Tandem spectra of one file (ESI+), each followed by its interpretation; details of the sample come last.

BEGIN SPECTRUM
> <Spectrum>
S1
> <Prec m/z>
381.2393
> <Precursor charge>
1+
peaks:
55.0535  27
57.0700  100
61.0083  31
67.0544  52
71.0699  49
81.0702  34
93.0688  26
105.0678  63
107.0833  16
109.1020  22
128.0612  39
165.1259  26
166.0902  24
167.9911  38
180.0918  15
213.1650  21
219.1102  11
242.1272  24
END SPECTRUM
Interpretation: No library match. No formula scored well. Fragments with one fitting formula: 93.0688 C7H9+, 81.0702 C6H9+, 67.0544 C5H7+, 57.0700 C4H9+, 55.0535 C4H7+. RT = 337 s

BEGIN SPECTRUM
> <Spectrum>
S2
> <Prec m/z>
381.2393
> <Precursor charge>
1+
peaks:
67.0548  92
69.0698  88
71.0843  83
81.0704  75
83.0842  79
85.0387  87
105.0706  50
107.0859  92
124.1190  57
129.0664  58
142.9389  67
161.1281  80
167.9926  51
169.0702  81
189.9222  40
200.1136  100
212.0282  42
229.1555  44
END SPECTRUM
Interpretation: Tentative composition C18H38O6P+. RT = 336 s

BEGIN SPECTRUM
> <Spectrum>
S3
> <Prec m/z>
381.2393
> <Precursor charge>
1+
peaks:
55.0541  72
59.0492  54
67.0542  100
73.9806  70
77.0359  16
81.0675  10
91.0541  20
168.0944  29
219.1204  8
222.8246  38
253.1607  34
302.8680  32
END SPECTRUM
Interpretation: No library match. No formula scored well. Fragments with one fitting formula: 91.0541 C7H7+, 67.0542 C5H7+, 59.0492 C3H7O+, 55.0541 C4H7+. RT = 336 s

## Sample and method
Organism or sample type: Tunicata
Instrument: 6545 Q-TOF LC/MS
Study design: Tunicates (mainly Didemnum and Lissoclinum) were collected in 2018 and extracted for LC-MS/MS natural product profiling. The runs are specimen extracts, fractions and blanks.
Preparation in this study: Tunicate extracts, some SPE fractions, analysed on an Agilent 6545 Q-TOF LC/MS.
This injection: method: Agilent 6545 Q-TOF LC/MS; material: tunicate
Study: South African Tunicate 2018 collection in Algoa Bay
